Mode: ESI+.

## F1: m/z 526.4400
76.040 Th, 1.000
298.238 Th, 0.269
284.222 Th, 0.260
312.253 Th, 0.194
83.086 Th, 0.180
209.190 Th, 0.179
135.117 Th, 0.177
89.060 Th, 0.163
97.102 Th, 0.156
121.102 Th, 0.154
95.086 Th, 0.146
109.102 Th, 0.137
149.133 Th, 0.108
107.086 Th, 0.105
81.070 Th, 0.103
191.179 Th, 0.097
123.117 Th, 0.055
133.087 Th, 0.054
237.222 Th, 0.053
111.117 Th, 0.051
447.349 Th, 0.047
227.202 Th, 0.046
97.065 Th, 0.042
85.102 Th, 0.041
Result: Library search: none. No confident formula. Observed at 6.4 min.

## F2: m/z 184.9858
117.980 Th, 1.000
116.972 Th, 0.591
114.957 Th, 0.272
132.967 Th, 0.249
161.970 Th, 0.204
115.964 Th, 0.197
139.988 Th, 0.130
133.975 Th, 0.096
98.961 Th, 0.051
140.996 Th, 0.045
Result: Likely inorganic or metal-containing ion. Observed at 6.4 min.

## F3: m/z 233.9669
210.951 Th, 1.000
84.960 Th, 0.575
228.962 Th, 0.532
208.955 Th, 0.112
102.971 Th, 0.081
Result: Likely inorganic or metal-containing ion. Observed at 3.2 min.

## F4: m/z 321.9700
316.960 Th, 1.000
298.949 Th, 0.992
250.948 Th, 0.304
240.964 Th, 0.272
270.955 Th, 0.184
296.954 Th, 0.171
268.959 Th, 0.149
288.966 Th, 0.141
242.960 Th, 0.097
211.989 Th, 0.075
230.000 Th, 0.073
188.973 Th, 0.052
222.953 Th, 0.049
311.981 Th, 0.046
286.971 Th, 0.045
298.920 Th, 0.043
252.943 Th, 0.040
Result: Likely inorganic or metal-containing ion. Observed at 8.2 min.

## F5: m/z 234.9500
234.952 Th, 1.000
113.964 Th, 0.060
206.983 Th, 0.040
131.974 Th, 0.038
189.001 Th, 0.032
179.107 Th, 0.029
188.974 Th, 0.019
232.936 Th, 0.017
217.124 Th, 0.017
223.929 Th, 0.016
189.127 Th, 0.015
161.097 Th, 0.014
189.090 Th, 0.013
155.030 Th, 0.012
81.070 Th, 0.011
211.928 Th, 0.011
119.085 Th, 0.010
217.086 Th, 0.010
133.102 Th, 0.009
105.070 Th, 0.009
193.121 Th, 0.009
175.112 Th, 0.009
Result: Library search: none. No confident formula. Observed at 0.6 min.

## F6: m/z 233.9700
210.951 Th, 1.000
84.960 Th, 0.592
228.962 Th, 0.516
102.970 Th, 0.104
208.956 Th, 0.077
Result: Likely inorganic or metal-containing ion. Observed at 3.4 min.

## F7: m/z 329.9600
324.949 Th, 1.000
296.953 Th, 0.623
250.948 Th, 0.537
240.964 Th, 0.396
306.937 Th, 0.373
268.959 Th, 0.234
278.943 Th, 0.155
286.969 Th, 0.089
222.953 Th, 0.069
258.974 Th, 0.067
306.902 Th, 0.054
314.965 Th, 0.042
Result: Likely inorganic or metal-containing ion. Observed at 8.2 min.

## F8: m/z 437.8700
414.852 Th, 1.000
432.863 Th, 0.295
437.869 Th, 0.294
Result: Likely inorganic or metal-containing ion. Observed at 0.6 min.

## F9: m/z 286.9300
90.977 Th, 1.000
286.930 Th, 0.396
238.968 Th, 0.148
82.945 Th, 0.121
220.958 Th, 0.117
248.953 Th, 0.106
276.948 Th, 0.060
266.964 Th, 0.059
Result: Likely inorganic or metal-containing ion. Observed at 0.6 min.

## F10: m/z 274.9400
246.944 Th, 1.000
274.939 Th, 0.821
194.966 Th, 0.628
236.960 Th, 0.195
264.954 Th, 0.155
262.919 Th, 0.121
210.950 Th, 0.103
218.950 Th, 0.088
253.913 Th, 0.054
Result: Likely inorganic or metal-containing ion. Observed at 0.6 min.

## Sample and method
Instrument: Q-Exactive
Study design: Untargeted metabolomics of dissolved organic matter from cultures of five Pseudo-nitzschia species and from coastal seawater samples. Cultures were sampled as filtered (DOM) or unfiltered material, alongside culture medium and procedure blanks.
Run type: blank
Data set: Pseudonitzschia Metabolomes
